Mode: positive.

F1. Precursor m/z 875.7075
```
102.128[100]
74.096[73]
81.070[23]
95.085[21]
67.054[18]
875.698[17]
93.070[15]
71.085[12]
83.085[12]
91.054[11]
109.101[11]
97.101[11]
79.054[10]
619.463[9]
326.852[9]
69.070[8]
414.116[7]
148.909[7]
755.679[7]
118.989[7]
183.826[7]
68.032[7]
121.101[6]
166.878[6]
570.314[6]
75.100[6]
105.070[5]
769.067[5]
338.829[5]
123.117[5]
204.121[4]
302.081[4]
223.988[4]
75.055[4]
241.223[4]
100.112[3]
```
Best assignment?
Ion formula probably C55H96NaO6+. This spectrum alone may not be enough to confirm it. Some main peaks are unassigned, so the spectrum may be mixed. Energy setting: 27.5.

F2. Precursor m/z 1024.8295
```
81.070[100] <C6H9+>
91.054[97] <C7H7+>
95.085[87] <C7H11+>
93.070[78] <C7H9+>
105.070[78] <C8H9+>
119.085[71] <C9H11+>
131.085[71] <C10H11+>
133.101[60] <C10H13+>
121.101[59] <C9H13+>
79.054[57] <C6H7+>
117.070[54] <C9H9+>
107.085[47] <C8H11+>
145.101[46] <C11H13+>
109.101[40] <C8H13+>
171.116[39] <C13H15+>
135.117[37] <C10H15+>
159.117[33] <C12H15+>
157.101[30] <C12H13+>
129.070[29] <C10H9+>
147.116[29] <C11H15+>
161.132[26] <C12H17+>
203.179[26] <C15H23+>
143.085[23] <C11H11+>
83.085[23] <C6H11+>
651.533[21] <C43H71O4+>
173.132[20] <C13H17+>
185.132[20] <C14H17+>
123.117[17] <C9H15+>
199.148[17] <C15H19+>
201.164[16] <C15H21+>
677.550[14] <C45H73O4+>
149.132[14] <C11H17+>
175.148[14] <C13H19+>
97.101[14] <C7H13+>
187.147[14] <C14H19+>
169.101[13] <C13H13+>
```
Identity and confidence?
Ion formula probably C67H110NO6+. Energy setting: 27.5.

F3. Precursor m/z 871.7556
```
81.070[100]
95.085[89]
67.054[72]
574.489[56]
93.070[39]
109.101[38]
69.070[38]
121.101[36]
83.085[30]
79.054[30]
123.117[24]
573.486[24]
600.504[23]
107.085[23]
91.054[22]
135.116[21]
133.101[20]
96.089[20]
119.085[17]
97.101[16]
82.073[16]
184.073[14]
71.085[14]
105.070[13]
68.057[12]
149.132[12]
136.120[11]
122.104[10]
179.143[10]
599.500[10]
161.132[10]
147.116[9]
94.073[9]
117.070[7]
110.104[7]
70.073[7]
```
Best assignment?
Fragments with one fitting formula: 161.132 C12H17+, 149.132 C11H17+, 147.116 C11H15+, 135.116 C10H15+, 133.101 C10H13+, 123.117 C9H15+, 121.101 C9H13+, 119.085 C9H11+, 117.070 C9H9+, 109.101 C8H13+, 107.085 C8H11+, 105.070 C8H9+, 97.101 C7H13+, 95.085 C7H11+, 93.070 C7H9+, 91.054 C7H7+, 83.085 C6H11+, 81.070 C6H9+, 79.054 C6H7+, 71.085 C5H11+, 69.070 C5H9+, 67.054 C5H7+. Energy setting: 27.5.

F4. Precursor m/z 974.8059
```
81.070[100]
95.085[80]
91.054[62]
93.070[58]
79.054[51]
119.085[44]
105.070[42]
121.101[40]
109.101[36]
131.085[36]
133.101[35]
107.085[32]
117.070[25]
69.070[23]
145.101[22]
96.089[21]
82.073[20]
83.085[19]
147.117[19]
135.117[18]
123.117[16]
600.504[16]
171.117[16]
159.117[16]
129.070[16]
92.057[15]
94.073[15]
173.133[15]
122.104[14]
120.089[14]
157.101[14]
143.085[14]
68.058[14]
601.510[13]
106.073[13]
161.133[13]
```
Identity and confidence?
Ion formula probably C63H106NO6+. Energy setting: 27.5.

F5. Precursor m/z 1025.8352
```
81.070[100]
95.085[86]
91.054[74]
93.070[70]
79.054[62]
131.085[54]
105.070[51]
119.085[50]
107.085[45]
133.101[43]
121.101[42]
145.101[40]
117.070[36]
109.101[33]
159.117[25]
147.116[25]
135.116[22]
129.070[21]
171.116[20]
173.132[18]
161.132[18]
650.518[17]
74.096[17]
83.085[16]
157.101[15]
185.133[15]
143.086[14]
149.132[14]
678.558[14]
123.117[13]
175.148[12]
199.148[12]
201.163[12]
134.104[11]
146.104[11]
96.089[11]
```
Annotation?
Ion formula probably C67H110NO6+. Energy setting: 27.5.

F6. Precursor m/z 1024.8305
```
81.070[100] <C6H9+>
91.054[96] <C7H7+>
95.085[84] <C7H11+>
93.070[80] <C7H9+>
131.085[66] <C10H11+>
105.070[63] <C8H9+>
119.085[62] <C9H11+>
79.054[61] <C6H7+>
133.101[55] <C10H13+>
121.101[49] <C9H13+>
117.070[44] <C9H9+>
145.101[42] <C11H13+>
107.085[40] <C8H11+>
109.101[36] <C8H13+>
159.117[29] <C12H15+>
143.085[28] <C11H11+>
147.117[27] <C11H15+>
135.117[25] <C10H15+>
171.117[25] <C13H15+>
129.070[24] <C10H9+>
651.533[24] <C43H71O4+>
161.132[22] <C12H17+>
173.132[22] <C13H17+>
185.132[21] <C14H17+>
157.101[19] <C12H13+>
203.179[19] <C15H23+>
83.085[18] <C6H11+>
201.163[16] <C15H21+>
187.148[15] <C14H19+>
675.534[15] <C45H71O4+>
123.117[15] <C9H15+>
175.148[15] <C13H19+>
337.273[14] <C21H37O3+>
149.132[13] <C11H17+>
199.148[13] <C15H19+>
213.164[12] <C16H21+>
```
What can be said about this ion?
Ion formula probably C67H110NO6+. Energy setting: 27.5.

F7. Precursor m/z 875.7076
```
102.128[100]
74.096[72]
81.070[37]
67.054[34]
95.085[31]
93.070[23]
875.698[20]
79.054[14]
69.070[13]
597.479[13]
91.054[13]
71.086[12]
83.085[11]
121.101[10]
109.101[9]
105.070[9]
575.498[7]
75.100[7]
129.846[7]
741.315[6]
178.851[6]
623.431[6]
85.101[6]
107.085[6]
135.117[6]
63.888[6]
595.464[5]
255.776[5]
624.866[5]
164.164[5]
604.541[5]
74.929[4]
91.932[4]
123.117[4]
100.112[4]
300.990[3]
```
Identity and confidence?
Fragments with one fitting formula: 135.117 C10H15+, 121.101 C9H13+, 109.101 C8H13+, 107.085 C8H11+, 105.070 C8H9+, 102.128 C6H16N+, 95.085 C7H11+, 93.070 C7H9+, 91.054 C7H7+, 85.101 C6H13+, 83.085 C6H11+, 81.070 C6H9+, 79.054 C6H7+, 74.096 C4H12N+, 71.086 C5H11+, 69.070 C5H9+, 67.054 C5H7+. Energy setting: 27.5.

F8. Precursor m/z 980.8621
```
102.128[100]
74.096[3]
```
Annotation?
Ion formula probably C63H114NO6+. (p = 0.81). Energy setting: 27.5.

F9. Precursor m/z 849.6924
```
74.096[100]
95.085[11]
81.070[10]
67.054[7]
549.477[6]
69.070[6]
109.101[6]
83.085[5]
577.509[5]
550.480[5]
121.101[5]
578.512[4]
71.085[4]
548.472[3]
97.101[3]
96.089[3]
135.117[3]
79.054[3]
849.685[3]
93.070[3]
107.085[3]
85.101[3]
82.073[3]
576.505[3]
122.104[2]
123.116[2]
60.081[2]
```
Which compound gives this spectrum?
Ion formula C53H94NaO6+; adduct and structure open. Some main peaks are unassigned, so the spectrum may be mixed. Energy setting: 27.5.

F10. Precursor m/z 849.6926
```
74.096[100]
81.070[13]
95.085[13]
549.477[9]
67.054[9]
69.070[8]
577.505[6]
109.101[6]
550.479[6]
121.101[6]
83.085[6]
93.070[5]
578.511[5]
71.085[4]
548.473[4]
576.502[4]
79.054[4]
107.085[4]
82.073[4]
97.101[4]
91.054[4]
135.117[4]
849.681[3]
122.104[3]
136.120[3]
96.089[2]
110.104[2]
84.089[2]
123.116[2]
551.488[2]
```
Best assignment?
Ion formula C53H94NaO6+; adduct and structure open. Some main peaks are unassigned, so the spectrum may be mixed. Energy setting: 27.5.

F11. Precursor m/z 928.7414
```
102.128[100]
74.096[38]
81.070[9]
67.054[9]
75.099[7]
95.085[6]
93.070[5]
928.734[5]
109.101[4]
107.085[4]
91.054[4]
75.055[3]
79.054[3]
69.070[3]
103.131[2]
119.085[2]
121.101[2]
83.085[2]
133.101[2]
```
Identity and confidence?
Ion formula probably C59H100NaO6+. The selected precursor is its M+1 isotope peak. Energy setting: 27.5.

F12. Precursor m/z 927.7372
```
67.054[100] <C5H7+>
95.085[97] <C7H11+>
81.070[87] <C6H9+>
74.096[60]
109.101[52] <C8H13+>
102.128[50]
91.054[47] <C7H7+>
927.727[39]
93.070[38] <C7H9+>
623.499[37] <C39H68NaO4+>
79.054[36] <C6H7+>
83.085[31] <C6H11+>
69.070[30] <C5H9+>
107.085[28] <C8H11+>
121.101[26] <C9H13+>
119.085[24] <C9H11+>
133.100[22] <C10H13+>
135.117[21] <C10H15+>
203.179[19] <C15H23+>
105.070[18] <C8H9+>
71.085[18] <C5H11+>
678.581[17]
645.489[16]
745.869[14]
73.048[13]
109.088[12]
150.116[12]
131.086[9] <C10H11+>
441.337[8]
97.101[7] <C7H13+>
525.414[6] <C31H57O6+>
129.004[6]
120.061[6]
270.903[6]
```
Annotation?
Ion formula probably C59H100NaO6+. Energy setting: 27.5.

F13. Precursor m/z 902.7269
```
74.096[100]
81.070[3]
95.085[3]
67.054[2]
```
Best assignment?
Ion formula C57H98NaO6+; adduct and structure open. The selected precursor is its M+1 isotope peak. Energy setting: 27.5.

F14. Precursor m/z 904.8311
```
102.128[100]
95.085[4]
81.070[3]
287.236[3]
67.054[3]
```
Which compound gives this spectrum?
Ion formula probably C57H110NO6+. (p = 0.86). Energy setting: 27.5.

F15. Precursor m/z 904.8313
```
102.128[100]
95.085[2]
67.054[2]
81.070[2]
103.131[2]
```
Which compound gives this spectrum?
Ion formula probably C57H110NO6+. (p = 0.86). Energy setting: 27.5.
